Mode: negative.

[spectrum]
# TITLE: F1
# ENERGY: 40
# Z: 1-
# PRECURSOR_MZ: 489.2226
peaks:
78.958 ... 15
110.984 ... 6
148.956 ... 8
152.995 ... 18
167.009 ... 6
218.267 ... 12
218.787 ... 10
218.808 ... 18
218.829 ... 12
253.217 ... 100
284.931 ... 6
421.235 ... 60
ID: Ion C21H39NaO9P-, likely [M-H+HCOONa]- of C20H39O7P; structure open. Another ion of the same compound would help confirm this. Confidence 0.76. Observed at 10.3 min.
Peak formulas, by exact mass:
- 421.235 C20H38O7P- (loss of CHNaO2)
- 253.217 C16H29O2-
- 78.958 O3P-

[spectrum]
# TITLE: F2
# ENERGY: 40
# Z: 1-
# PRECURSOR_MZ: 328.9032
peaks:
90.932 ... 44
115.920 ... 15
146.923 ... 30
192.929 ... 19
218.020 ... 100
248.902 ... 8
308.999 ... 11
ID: Likely inorganic or metal-containing ion. Confidence 0.65. Observed at 10.7 min.

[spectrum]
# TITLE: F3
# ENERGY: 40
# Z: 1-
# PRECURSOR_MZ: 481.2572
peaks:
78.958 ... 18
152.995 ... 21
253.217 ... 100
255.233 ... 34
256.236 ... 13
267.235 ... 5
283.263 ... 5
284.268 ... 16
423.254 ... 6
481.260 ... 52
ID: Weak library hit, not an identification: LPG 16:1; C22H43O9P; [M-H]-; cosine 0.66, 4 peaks. Observed at 10.3 min.

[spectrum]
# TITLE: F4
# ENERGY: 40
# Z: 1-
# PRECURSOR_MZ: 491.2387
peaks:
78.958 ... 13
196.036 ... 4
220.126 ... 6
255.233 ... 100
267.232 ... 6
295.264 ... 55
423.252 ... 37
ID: Tentatively CCCCCCCCCCCCCCCC(=O)OCC(O)COP(=O)(O)OC or a related isomer (C20H41O7P, [M-H+HCOONa]-). Likely class: Glycerophospholipids. Another ion of the same compound would help confirm this. Confidence 0.51. Observed at 10.2 min.
Peak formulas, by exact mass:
- 295.264 C19H35O2-
- 267.232 C17H31O2-
- 255.233 C16H31O2-
- 78.958 O3P-

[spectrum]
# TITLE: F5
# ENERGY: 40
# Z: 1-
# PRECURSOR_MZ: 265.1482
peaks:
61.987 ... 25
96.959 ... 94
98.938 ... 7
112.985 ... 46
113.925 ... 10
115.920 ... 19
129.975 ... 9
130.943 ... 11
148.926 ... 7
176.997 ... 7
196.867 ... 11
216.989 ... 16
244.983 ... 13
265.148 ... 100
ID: Composition C12H25O4S-; not identified further. This scan alone may not settle the call. The spectrum may be mixed. Observed at 10.9 min.

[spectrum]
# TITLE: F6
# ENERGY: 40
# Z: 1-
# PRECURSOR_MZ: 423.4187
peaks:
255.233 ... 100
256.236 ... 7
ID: Composition C28H55O2-; not identified further. This scan alone may not settle the call. The spectrum may be mixed. Observed at 10.3 min.

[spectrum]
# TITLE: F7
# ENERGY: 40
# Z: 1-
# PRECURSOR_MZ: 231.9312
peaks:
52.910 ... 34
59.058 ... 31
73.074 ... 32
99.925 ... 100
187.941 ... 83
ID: Likely inorganic or metal-containing ion. Confidence 0.65. Observed at 10.6 min.

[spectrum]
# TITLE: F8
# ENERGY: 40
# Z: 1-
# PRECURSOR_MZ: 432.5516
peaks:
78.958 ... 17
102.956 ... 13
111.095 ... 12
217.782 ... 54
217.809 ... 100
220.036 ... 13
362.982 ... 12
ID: Likely inorganic or metal-containing ion. Confidence 0.65. Observed at 10.5 min.

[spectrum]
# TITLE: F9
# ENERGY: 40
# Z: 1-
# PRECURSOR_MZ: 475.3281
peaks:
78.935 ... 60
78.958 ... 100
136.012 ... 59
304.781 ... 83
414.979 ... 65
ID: Best ion formula, uncertain: C25H47O8-. Much of the strong signal is not assigned to this ion. Observed at 10.5 min.

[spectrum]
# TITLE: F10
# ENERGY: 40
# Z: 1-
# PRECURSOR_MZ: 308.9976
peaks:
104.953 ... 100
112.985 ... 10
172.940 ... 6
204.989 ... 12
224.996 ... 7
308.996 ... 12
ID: Likely inorganic or metal-containing ion. Confidence 0.80. The spectrum may be mixed. Observed at 10.8 min.

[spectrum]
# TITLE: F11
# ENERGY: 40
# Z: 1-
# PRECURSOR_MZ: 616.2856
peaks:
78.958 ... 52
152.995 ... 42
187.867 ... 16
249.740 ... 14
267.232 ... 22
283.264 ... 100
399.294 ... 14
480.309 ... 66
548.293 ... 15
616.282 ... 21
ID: Ion C27H48NNaO11P-, likely [M+Na-2H]- of C27H50NO11P; structure open. Likely class: Glycerophospholipids. Another ion of the same compound would help confirm this. Confidence 0.89. Observed at 10.2 min.
Peak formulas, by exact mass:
- 616.282 C27H48NNaO11P- precursor
- 480.309 C23H47NO7P-
- 283.264 C18H35O2-
- 267.232 C17H31O2-
- 78.958 O3P-

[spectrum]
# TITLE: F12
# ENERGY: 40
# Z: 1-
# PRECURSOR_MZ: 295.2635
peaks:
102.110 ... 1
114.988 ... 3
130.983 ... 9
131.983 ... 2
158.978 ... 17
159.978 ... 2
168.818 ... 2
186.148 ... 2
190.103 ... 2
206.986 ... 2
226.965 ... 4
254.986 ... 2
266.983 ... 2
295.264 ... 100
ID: Best ion formula, uncertain: C19H35O2-. Possibly formed in the source. Observed at 10.1 min.

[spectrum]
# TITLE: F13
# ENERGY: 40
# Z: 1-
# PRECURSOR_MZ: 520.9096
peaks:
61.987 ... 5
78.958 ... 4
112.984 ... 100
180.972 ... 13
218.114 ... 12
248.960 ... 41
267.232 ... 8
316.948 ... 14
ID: Likely inorganic or metal-containing ion. Confidence 0.80. Observed at 10.3 min.

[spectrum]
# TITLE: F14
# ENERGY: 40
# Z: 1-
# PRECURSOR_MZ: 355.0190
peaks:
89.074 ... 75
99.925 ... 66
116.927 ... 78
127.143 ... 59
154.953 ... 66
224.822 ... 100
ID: Likely inorganic or metal-containing ion. Confidence 0.65. Observed at 10.8 min.

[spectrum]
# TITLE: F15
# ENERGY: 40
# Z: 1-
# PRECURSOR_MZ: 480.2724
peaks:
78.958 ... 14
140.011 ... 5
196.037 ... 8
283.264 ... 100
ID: Best ion formula, uncertain: C22H43NO8P-. The spectrum may be mixed. Observed at 10.2 min.

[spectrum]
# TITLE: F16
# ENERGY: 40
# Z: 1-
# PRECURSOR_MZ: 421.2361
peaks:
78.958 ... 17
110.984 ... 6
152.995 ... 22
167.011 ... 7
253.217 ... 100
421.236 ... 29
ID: Ion C20H38O7P-, likely [M-H]- of C20H39O7P; structure open. Observed at 10.9 min.

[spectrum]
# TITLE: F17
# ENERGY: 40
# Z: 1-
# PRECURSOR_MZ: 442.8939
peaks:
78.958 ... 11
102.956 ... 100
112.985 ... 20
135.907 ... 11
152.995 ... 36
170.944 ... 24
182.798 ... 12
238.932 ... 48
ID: Likely inorganic or metal-containing ion. Confidence 0.80. Observed at 10.2 min.

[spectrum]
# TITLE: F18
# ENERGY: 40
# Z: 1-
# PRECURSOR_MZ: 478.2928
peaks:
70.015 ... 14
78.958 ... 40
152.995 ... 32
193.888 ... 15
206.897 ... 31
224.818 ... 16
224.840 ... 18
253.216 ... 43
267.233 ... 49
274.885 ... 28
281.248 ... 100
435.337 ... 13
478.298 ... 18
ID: A weak lead: LPE 18:1, C23H46NO7P, [M-H]-. Confidence 0.51. The spectrum may be mixed. Observed at 10.6 min.
Peak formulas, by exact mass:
- 281.248 C18H33O2-
- 267.233 C17H31O2-
- 253.216 C16H29O2-
- 152.995 C3H6O5P-
- 78.958 O3P-

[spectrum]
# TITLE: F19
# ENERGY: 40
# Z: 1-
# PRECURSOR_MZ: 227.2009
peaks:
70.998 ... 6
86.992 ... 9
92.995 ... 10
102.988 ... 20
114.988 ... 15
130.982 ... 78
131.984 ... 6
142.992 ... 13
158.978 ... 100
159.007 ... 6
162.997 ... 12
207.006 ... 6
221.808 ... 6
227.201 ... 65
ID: Best ion formula, uncertain: C14H27O2-. Possibly formed in the source. Much of the strong signal is not assigned to this ion. The spectrum may be mixed. Observed at 10.2 min.

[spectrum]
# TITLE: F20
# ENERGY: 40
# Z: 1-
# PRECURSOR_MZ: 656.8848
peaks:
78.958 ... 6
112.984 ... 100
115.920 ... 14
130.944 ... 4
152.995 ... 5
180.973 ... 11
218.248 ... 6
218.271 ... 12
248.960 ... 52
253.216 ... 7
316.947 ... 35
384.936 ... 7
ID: Likely inorganic or metal-containing ion. Confidence 0.80. Observed at 10.1 min.

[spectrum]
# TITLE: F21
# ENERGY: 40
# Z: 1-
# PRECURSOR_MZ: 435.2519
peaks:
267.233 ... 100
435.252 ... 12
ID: Best ion formula, uncertain: C21H40O7P-. Another ion of the same compound would help confirm this. Observed at 10.1 min.

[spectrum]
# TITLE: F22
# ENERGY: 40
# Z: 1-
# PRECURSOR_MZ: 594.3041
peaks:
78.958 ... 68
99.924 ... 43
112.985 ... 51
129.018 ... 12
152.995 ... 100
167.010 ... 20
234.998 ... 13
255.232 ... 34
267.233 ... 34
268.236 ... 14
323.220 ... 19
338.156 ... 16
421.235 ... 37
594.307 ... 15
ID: Ion C27H49NO11P-, likely [M-H]- of C27H50NO11P; structure open. Likely class: Glycerophospholipids. Confidence 0.88. Observed at 10.4 min.
Peak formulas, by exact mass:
- 594.307 C27H49NO11P- precursor
- 421.235 C20H38O7P-
- 323.220 C19H31O4-
- 255.232 C16H31O2-
- 234.998 C7H8O7P-
- 167.010 C4H8O5P-
- 152.995 C3H6O5P-
- 129.018 C5H5O4-
- 78.958 O3P-

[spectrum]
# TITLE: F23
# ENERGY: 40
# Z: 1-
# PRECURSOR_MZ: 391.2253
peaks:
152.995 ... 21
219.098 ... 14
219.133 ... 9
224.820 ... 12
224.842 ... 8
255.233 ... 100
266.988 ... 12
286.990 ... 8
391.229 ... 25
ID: Best ion formula, uncertain: C19H36O6P-. This scan alone may not settle the call. The spectrum may be mixed. Observed at 10.9 min.

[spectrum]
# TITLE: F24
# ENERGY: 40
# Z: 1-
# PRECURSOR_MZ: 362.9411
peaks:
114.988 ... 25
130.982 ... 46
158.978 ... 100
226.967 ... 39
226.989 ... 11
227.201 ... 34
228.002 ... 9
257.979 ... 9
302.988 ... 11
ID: Likely inorganic or metal-containing ion. Confidence 0.80. Observed at 10.5 min.

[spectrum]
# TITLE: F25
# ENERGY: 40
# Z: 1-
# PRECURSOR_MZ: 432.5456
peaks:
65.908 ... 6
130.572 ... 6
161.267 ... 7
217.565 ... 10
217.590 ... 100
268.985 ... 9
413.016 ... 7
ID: Likely inorganic or metal-containing ion. This scan alone may not settle the call. Confidence 0.70. Observed at 10.5 min.

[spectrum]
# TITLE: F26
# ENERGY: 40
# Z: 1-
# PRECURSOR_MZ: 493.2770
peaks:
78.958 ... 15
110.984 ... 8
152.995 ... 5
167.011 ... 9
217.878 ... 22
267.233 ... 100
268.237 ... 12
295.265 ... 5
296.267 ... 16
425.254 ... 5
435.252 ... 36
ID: Composition C23H43NO8P-; not identified further. The selected precursor is its M+1 isotope peak. The spectrum may be mixed. Observed at 10.5 min.

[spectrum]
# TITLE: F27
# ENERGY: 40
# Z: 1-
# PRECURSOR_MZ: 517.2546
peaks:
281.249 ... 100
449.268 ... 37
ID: Composition C23H43NaO9P-; not identified further. Another ion of the same compound would help confirm this. Observed at 10.8 min.

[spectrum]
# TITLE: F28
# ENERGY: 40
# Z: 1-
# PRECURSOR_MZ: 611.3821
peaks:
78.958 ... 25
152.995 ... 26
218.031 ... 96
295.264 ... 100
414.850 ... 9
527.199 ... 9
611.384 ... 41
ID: Tentative formulas, best first: C27H56N4O9P-, score 0.20. Observed at 10.2 min.

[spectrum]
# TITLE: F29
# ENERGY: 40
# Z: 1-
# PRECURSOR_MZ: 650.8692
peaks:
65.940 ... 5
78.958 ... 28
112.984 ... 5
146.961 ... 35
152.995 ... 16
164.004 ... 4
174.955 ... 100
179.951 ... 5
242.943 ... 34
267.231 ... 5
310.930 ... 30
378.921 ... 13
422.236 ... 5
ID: Likely inorganic or metal-containing ion. Confidence 0.80. Observed at 10.7 min.

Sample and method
Source: Edwardsiella tarda
MS platform: Agilent 6470A
Sample: strain: ATCC 15947; material: Bacterial cells; medium: M9 minimal medium; treatment: exogenous L-arginine; time: 5 h; sample source: Wild-type
Study: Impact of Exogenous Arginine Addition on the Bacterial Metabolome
